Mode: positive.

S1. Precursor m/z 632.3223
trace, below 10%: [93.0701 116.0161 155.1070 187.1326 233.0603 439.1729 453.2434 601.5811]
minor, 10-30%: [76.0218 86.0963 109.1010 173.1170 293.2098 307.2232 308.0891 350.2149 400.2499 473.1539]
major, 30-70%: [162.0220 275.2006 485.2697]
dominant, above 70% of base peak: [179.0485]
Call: Likely formula C29H49N3O10S ([M+H]+, ion C29H50N3O10S+). Likely class: Carboxylic acids and derivatives. Observed at 3.8 min.
Peaks:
- 76.0218 = C2H6NS+
- 86.0963 = C5H12N+
- 93.0701 = C7H9+
- 109.1010 = C8H13+
- 116.0161 = C4H6NOS+
- 155.1070 = C9H15O2+
- 162.0220 = C5H8NO3S+
- 173.1170 = C9H17O3+
- 187.1326 = C10H19O3+
- 275.2006 = C18H27O2+
- 307.2232 = C14H31N2O5+
- 350.2149 = C20H32NO2S+
- 485.2697 = C24H41N2O6S+ (C5H9NO4 lost)

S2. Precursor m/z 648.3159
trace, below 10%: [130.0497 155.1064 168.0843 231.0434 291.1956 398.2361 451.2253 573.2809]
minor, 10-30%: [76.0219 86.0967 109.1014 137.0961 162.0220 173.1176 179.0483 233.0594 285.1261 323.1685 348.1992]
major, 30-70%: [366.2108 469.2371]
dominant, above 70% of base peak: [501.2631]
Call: By mass alone: 173.1176 C9H17O3+, 130.0497 C5H8NO3+, 109.1014 C8H13+, 86.0967 C5H12N+. Formula: undetermined. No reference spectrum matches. Observed at 3.7 min.

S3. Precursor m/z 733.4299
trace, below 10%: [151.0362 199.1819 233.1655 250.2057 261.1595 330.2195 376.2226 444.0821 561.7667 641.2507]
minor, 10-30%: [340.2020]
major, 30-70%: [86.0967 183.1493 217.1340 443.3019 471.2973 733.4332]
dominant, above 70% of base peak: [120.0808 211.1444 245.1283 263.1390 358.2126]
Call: Likely formula C40H56N6O7 ([M+H]+, ion C40H57N6O7+). Observed at 3.7 min.
Peaks:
- 86.0967 = C5H12N+
- 120.0808 = C8H10N+
- 183.1493 = C10H19N2O+
- 211.1444 = C11H19N2O2+
- 217.1340 = C13H17N2O+
- 233.1655 = C14H21N2O+
- 245.1283 = C14H17N2O2+
- 261.1595 = C15H21N2O2+
- 263.1390 = C14H19N2O3+
- 340.2020 = C20H26N3O2+
- 358.2126 = C20H28N3O3+
- 376.2226 = C20H30N3O4+
- 471.2973 = C26H39N4O4+
- 733.4332 = precursor

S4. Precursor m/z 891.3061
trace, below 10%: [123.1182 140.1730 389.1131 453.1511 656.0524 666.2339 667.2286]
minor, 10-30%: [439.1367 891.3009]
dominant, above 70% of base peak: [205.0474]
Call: Likely formula C44H52O18 ([M+Na]+, ion C44H52NaO18+). Observed at 3.7 min.
Chance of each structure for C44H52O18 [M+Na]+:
- COc1cc(C(=O)C(CO)Oc2c(OC)cc(C3OCC4C(c5cc(OC)c(OC(CO)C(O)c6cc(OC)c(O)c(OC)c6)c(OC)c5)OCC34)cc2OC)cc(OC)c1O (in silico), p=0.14
- COc1cc(C(=O)C(CO)Oc2c(OC)cc(C(O)C(CO)Oc3c(OC)cc(C4OCC5C(c6cc(OC)c(O)c(OC)c6)OCC45)cc3OC)cc2OC)cc(OC)c1O (in silico), p=0.04
- something else, p=0.82
Peaks:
- 205.0474 = C9H10NaO4+
- 891.3009 = precursor

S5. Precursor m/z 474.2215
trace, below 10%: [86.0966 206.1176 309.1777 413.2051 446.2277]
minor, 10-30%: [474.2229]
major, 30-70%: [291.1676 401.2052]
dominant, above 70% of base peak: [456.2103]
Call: Neutral losses: H2O to 456.2103. Tentative formulas, best first: C22H33N3NaO7+, score 0.58. If right, neutral C22H33N3O7, [M+Na]+. Under C22H33N3NaO7+: assigned ions: 456.2103 C22H31N3NaO6+, 413.2051 C21H30N2NaO5+, 309.1777 C14H26N2NaO4+, 291.1676 C14H24N2NaO3+, 206.1176 C12H16NO2+. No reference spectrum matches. Observed at 3.7 min.

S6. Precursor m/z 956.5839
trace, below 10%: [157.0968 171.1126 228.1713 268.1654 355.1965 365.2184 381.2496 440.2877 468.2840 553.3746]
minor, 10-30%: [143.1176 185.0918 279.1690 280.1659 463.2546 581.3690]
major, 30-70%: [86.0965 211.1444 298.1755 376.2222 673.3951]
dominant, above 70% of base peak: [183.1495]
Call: Tentative composition C48H78N9O11+. Observed at 3.8 min.
Peaks:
- 86.0965 = C5H12N+
- 143.1176 = C7H15N2O+
- 157.0968 = C7H13N2O2+
- 171.1126 = C8H15N2O2+
- 183.1495 = C10H19N2O+
- 185.0918 = C8H13N2O3+
- 211.1444 = C11H19N2O2+
- 228.1713 = C11H22N3O2+
- 268.1654 = C13H22N3O3+
- 280.1659 = C14H22N3O3+
- 298.1755 = C14H24N3O4+

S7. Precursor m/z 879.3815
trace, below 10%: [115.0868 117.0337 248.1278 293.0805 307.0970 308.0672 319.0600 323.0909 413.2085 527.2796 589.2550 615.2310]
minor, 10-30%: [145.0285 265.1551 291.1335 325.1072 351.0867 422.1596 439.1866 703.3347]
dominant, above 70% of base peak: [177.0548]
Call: Likely formula C48H54N4O12 ([M+H]+, ion C48H55N4O12+). Observed at 3.8 min.
Peaks:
- 145.0285 = C9H5O2+
- 177.0548 = C10H9O3+
- 265.1551 = C14H21N2O3+
- 291.1335 = C15H19N2O4+
- 308.0672 = C16H10N3O4+
- 422.1596 = C24H24NO6+
- 439.1866 = C24H27N2O6+

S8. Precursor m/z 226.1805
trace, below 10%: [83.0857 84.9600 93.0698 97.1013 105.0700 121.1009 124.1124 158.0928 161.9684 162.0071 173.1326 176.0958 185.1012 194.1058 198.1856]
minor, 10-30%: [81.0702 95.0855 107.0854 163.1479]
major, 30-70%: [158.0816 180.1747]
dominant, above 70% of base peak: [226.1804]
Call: The ion is C13H24NO2+. A better scan would help confirm this. Observed at 3.8 min.
Chance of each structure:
- 13-amino-13-oxotridecanoic acid, NC(=O)CCCCCCCCCCCC(=O)O as [M+H-H2O]+ (in silico), p=0.08
- azacyclotetradecane-2,14-dione, O=C1CCCCCCCCCCCC(=O)N1 as [M+H]+, p=0.03
- 12-(methylamino)-12-oxododecanoic acid, CNC(=O)CCCCCCCCCCC(=O)O as [M+H-H2O]+, p=0.03
- something else, p=0.86
Peaks:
- 81.0702 = C6H9+ (C7H15NO2 lost)
- 83.0857 = C6H11+ (C7H13NO2 lost)
- 93.0698 = C7H9+ (C6H15NO2 lost)
- 95.0855 = C7H11+ (C6H13NO2 lost)
- 97.1013 = C7H13+ (C6H11NO2 lost)
- 105.0700 = C8H9+ (C5H15NO2 lost)
- 107.0854 = C8H11+ (C5H13NO2 lost)
- 121.1009 = C9H13+ (C4H11NO2 lost)
- 124.1124 = C8H14N+ (C5H10O2 lost)
- 163.1479 = C12H19+ (CH5NO2 lost)
- 173.1326 = C13H17+ (2 H2O + NH3 lost)
- 180.1747 = C12H22N+ (CH2O2 lost)
- 198.1856 = C12H24NO+ (CO lost)
- 226.1804 = precursor

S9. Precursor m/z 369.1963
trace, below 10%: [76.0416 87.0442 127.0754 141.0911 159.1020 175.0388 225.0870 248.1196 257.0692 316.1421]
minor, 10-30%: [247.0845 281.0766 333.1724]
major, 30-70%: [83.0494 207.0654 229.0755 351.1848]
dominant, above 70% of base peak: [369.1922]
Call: Neutral losses: H2O to 351.1848. By mass alone: 159.1020 C8H15O3+, 141.0911 C8H13O2+, 87.0442 C4H7O2+, 83.0494 C5H7O+. Formula: undetermined. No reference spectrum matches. Observed at 3.9 min.

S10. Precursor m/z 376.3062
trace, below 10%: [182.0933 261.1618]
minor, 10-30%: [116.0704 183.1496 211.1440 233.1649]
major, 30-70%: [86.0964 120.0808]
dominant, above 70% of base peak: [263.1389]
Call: By mass alone: 120.0808 C8H10N+, 116.0704 C5H10NO2+, 86.0964 C5H12N+. Formula: undetermined. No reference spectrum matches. Observed at 3.8 min.

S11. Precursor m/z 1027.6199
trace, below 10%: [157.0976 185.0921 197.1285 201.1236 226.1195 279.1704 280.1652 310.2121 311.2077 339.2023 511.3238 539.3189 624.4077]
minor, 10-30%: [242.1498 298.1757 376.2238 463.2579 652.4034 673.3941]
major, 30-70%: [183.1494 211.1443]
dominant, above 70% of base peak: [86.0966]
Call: Tentative composition C51H83N10O12+. Observed at 3.8 min.
Peaks:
- 86.0966 = C5H12N+
- 157.0976 = C7H13N2O2+
- 183.1494 = C10H19N2O+
- 185.0921 = C8H13N2O3+
- 197.1285 = C10H17N2O2+
- 201.1236 = C9H17N2O3+
- 211.1443 = C11H19N2O2+
- 226.1195 = C10H16N3O3+
- 242.1498 = C11H20N3O3+
- 279.1704 = C15H23N2O3+
- 280.1652 = C14H22N3O3+
- 298.1757 = C14H24N3O4+

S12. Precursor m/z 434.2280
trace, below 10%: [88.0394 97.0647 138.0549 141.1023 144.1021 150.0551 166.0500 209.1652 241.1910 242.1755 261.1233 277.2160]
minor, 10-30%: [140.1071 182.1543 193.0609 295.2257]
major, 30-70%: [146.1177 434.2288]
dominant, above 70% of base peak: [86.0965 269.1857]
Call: By mass alone: 146.1177 C7H16NO2+, 144.1021 C7H14NO2+, 140.1071 C8H14NO+, 88.0394 C3H6NO2+, 86.0965 C5H12N+. Tentative formulas, best first: C22H32N3O6+, score 0.39. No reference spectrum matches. Observed at 3.7 min.

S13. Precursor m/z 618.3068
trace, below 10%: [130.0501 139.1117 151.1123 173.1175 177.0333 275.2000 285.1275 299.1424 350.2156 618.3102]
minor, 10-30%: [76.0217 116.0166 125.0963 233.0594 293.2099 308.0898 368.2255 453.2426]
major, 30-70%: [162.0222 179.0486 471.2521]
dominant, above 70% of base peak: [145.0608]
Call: Tentative composition C28H48N3O10S+. Observed at 3.8 min.
Peaks:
- 76.0217 = C2H6NS+
- 116.0166 = C4H6NOS+
- 125.0963 = C8H13O+
- 130.0501 = C5H8NO3+
- 139.1117 = C9H15O+
- 145.0608 = C5H9N2O3+
- 151.1123 = C10H15O+
- 162.0222 = C5H8NO3S+
- 173.1175 = C9H17O3+
- 275.2000 = C18H27O2+
- 308.0898 = C10H18N3O6S+
- 368.2255 = C20H34NO3S+
- 471.2521 = C23H39N2O6S+ (C5H9NO4 lost)
- 618.3102 = precursor

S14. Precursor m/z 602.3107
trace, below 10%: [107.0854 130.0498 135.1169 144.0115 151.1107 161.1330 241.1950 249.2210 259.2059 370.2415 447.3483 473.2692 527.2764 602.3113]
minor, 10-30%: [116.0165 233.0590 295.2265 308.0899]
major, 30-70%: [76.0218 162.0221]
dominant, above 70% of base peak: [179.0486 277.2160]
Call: Likely formula C28H47N3O9S ([M+H]+, ion C28H48N3O9S+). Likely class: Carboxylic acids and derivatives. Observed at 3.8 min.
Chance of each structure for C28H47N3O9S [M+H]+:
- CCCCCC(=O)CC(C=CCCCCCCCC(=O)O)SCC(NC(=O)CCC(N)C(=O)O)C(=O)NCC(=O)O (in silico), p=0.06
- CCCCCC=CC(CC(=O)CCCCCCCC(=O)O)SCC(NC(=O)CCC(N)C(=O)O)C(=O)NCC(=O)O (in silico), p=0.06
- something else, p=0.88
Peaks:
- 76.0218 = C2H6NS+
- 107.0854 = C8H11+
- 116.0165 = C4H6NOS+
- 130.0498 = C5H8NO3+
- 135.1169 = C10H15+
- 144.0115 = C5H6NO2S+
- 161.1330 = C12H17+
- 162.0221 = C5H8NO3S+
- 241.1950 = C18H25+
- 249.2210 = C17H29O+
- 259.2059 = C18H27O+
- 277.2160 = C18H29O2+
- 295.2265 = C18H31O3+
- 308.0899 = C10H18N3O6S+
- 370.2415 = C20H36NO3S+
- 473.2692 = C23H41N2O6S+ (C5H7NO3 lost)
- 527.2764 = C26H43N2O7S+ (C2H5NO2 lost)
- 602.3113 = precursor

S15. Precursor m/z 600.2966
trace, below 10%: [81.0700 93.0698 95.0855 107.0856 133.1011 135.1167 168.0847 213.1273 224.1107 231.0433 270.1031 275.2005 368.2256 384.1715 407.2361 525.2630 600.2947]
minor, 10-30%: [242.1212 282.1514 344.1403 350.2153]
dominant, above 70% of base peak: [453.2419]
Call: Tentative composition C28H46N3O9S+. A better scan would help confirm this. Observed at 3.9 min.
Peaks:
- 81.0700 = C6H9+
- 93.0698 = C7H9+
- 224.1107 = C12H18NOS+
- 242.1212 = C12H20NO2S+
- 275.2005 = C18H27O2+
- 282.1514 = C15H24NO2S+
- 344.1403 = C15H24N2O5S+•
- 350.2153 = C20H32NO2S+
- 368.2256 = C20H34NO3S+
- 453.2419 = C23H37N2O5S+ (C5H9NO4 lost)
- 525.2630 = C26H41N2O7S+ (C2H5NO2 lost)
- 600.2947 = precursor

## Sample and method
Species: Zea mays
Acquired on: Q-Exactive
Preparation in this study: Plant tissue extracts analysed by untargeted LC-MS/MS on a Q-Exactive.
Material: seed
Treatment: uninoculated control
Time: time point T1
Title: Corn Time Laps II
Accession: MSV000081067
